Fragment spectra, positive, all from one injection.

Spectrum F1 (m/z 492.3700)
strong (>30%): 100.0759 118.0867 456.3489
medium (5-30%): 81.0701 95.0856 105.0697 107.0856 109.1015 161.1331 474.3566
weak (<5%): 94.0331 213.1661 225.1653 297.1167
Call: Tentatively Val-DCA, CC(C)C(NC(=O)CCC(C)C1CCC2C3CCC4CC(O)CCC4(C)C3CC(O)C12C)C(=O)O or a related isomer (C29H49NO5, [M+H]+). Class: Steroids and steroid derivatives. It comes off at 4.8 min.
Peaks:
- 474.3566: C29H48NO4+ (loss of H2O)
- 456.3489: C29H46NO3+ (loss of 2 H2O)
- 161.1331: C12H17+
- 118.0867: C5H12NO2+
- 109.1015: C8H13+
- 107.0856: C8H11+
- 105.0697: C8H9+
- 100.0759: C5H10NO+
- 95.0856: C7H11+
- 81.0701: C6H9+

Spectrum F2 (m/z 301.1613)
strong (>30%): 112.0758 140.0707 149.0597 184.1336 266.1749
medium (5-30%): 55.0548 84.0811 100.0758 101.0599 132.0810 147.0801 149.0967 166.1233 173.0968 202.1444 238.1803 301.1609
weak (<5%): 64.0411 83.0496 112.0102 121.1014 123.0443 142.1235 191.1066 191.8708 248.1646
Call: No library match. No confident formula. Low-mass fragments fit 149.0967 C10H13O+, 101.0599 C5H9O2+, 100.0758 C5H10NO+, 84.0811 C5H10N+, 55.0548 C4H7+. It comes off at 2.6 min.

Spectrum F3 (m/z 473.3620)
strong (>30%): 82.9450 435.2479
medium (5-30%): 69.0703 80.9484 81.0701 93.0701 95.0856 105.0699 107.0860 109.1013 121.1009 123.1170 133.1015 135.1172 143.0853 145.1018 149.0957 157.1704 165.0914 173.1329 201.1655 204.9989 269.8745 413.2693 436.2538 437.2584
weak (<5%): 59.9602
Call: The ion is C30H49O4+. Some main peaks are unassigned, so the spectrum may be mixed. It comes off at 5.4 min.

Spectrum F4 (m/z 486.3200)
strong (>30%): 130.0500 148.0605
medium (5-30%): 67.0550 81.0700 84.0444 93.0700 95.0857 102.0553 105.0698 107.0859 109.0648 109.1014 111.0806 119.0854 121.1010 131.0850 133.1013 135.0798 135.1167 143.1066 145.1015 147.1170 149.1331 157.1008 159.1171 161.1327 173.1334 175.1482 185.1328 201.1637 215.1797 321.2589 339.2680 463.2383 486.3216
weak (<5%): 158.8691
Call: Likely Glu-DCA, CC(CCC(=O)NC(CCC(=O)O)C(=O)O)C1CCC2C3CCC4CC(O)CCC4(C)C3CC(O)C12C or a close isomer (C29H47NO7, [M+H-2H2O]+). It comes off at 4.5 min.
Structure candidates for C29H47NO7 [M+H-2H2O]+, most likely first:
- Glu-DCA, CC(CCC(=O)NC(CCC(=O)O)C(=O)O)C1CCC2C3CCC4CC(O)CCC4(C)C3CC(O)C12C: 22%
- Glutamate conjugated chenodeoxycholic acid, CC(CCC(=O)NC(CCC(=O)O)C(=O)O)C1CCC2C3C(O)CC4CC(O)CCC4(C)C3CCC12C: 20%
- not listed: 58%
Peaks:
- 486.3216: C29H44NO5+ precursor
- 339.2680: C24H35O+
- 321.2589: C24H33+
- 215.1797: C16H23+
- 201.1637: C15H21+
- 185.1328: C14H17+
- 175.1482: C13H19+
- 173.1334: C13H17+
- 161.1327: C12H17+
- 159.1171: C12H15+
- 157.1008: C12H13+
- 149.1331: C11H17+
- 148.0605: C5H10NO4+
- 147.1170: C11H15+
- 145.1015: C11H13+
- 143.1066: C8H15O2+
- 135.1167: C10H15+
- 135.0798: C9H11O+
- 133.1013: C10H13+
- 131.0850: C10H11+
- 130.0500: C5H8NO3+
- 121.1010: C9H13+
- 119.0854: C9H11+
- 111.0806: C7H11O+
- 109.1014: C8H13+
- 109.0648: C7H9O+
- 107.0859: C8H11+
- 105.0698: C8H9+
- 102.0553: C4H8NO2+
- 95.0857: C7H11+
- 93.0700: C7H9+
- 84.0444: C4H6NO+
- 81.0700: C6H9+
- 67.0550: C5H7+

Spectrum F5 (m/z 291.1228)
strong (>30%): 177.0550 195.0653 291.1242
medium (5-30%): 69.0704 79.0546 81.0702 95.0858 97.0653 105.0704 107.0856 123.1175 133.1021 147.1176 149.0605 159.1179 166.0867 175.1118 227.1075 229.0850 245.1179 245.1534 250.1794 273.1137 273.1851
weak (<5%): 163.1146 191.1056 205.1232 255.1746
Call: C16H19O5+; most likely C16H18O5 as [M+H]+. No structure assigned. It comes off at 4.7 min.
Peaks:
- 291.1242: C16H19O5+ precursor
- 245.1179: C15H17O3+ (loss of CH2O2)
- 227.1075: C15H15O2+ (loss of CH2O2 + H2O)
- 205.1232: C13H17O2+ (loss of C3H2O3)
- 195.0653: C10H11O4+ (loss of C6H8O)
- 177.0550: C10H9O3+
- 175.1118: C12H15O+
- 159.1179: C12H15+
- 149.0605: C9H9O2+
- 147.1176: C11H15+
- 133.1021: C10H13+
- 123.1175: C9H15+
- 107.0856: C8H11+
- 105.0704: C8H9+
- 97.0653: C6H9O+
- 95.0858: C7H11+
- 81.0702: C6H9+
- 79.0546: C6H7+
- 69.0704: C5H9+

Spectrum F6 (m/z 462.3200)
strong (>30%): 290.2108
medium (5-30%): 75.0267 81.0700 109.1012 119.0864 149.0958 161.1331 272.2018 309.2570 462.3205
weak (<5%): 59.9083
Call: Tentative composition C27H44NO5+. It comes off at 5.0 min.
Peaks:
- 462.3205: C27H44NO5+ precursor
- 309.2570: C23H33+
- 290.2108: C18H28NO2+
- 272.2018: C18H26NO+
- 161.1331: C12H17+
- 149.0958: C10H13O+
- 119.0864: C9H11+
- 109.1012: C8H13+
- 81.0700: C6H9+

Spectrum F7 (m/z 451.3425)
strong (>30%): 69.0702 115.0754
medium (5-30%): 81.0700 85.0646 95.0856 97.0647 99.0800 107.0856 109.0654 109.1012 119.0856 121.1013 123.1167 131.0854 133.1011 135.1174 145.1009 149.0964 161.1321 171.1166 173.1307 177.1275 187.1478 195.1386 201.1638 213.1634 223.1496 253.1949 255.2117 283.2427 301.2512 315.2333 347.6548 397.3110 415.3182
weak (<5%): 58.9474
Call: C27H47O5+; most likely C27H46O5 as [M+H]+. No structure assigned. It comes off at 3.8 min.
Peaks:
- 397.3110: C27H41O2+ (loss of 3 H2O)
- 213.1634: C16H21+
- 201.1638: C15H21+
- 195.1386: C12H19O2+
- 187.1478: C14H19+
- 177.1275: C12H17O+
- 171.1166: C13H15+
- 161.1321: C12H17+
- 149.0964: C10H13O+
- 145.1009: C11H13+
- 135.1174: C10H15+
- 133.1011: C10H13+
- 131.0854: C10H11+
- 123.1167: C9H15+
- 121.1013: C9H13+
- 119.0856: C9H11+
- 115.0754: C6H11O2+
- 109.1012: C8H13+
- 109.0654: C7H9O+
- 107.0856: C8H11+
- 99.0800: C6H11O+
- 97.0647: C6H9O+
- 95.0856: C7H11+
- 85.0646: C5H9O+
- 81.0700: C6H9+
- 69.0702: C5H9+

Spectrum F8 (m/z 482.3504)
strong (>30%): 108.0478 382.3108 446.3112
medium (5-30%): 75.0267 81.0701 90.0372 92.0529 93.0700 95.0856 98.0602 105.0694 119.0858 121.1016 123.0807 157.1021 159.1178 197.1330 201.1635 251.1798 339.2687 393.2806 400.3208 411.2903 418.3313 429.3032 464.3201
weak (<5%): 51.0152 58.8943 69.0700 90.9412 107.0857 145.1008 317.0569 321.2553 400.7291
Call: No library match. No confident formula. Low-mass fragments fit 123.0807 C8H11O+, 121.1016 C9H13+, 119.0858 C9H11+, 105.0694 C8H9+, 98.0602 C5H8NO+, 95.0856 C7H11+, 93.0700 C7H9+, 81.0701 C6H9+. It comes off at 4.4 min.

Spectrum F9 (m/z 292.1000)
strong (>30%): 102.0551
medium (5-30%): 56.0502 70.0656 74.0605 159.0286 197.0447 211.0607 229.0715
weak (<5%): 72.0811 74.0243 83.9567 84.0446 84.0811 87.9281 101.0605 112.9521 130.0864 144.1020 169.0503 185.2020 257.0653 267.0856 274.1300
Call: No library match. Ranked ion formulas (unconfirmed): C15H18NO3S+ (score 0.29, explains 49%). Low-mass fragments fit 102.0551 C4H8NO2+, 74.0605 C3H8NO+, 70.0656 C4H8N+. It comes off at 0.5 min.

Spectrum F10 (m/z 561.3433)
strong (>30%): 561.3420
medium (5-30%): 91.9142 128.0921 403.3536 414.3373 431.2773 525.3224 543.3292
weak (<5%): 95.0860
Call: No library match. No confident formula. Precursor loses 2 H2O to 525.3224. Low-mass fragments fit 95.0860 C7H11+. It comes off at 4.5 min.

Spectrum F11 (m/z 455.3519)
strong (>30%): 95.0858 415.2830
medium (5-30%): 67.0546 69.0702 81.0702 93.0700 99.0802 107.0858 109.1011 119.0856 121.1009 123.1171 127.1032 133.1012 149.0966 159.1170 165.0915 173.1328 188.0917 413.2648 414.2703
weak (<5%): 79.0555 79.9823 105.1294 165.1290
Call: The ion is C30H47O3+. It comes off at 5.3 min.
Peaks:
- 173.1328: C13H17+
- 165.0915: C10H13O2+
- 159.1170: C12H15+
- 149.0966: C10H13O+
- 133.1012: C10H13+
- 123.1171: C9H15+
- 121.1009: C9H13+
- 119.0856: C9H11+
- 109.1011: C8H13+
- 107.0858: C8H11+
- 99.0802: C6H11O+
- 95.0858: C7H11+
- 93.0700: C7H9+
- 81.0702: C6H9+
- 69.0702: C5H9+
- 67.0546: C5H7+

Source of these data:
Organism: Rattus norvegicus
Acquired on: Q Exactive
Study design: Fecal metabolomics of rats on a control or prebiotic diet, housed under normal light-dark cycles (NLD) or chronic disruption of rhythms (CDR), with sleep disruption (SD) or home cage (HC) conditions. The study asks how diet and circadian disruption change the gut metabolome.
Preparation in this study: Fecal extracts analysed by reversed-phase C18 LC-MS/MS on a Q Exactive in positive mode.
Treatment: control diet
Material: feces
Setting: chronic disruption of rhythms
Project: ONR Primary - Rat - fecal
Keywords: ONR, Stool, metabolomics, sleep, GNPS
MassIVE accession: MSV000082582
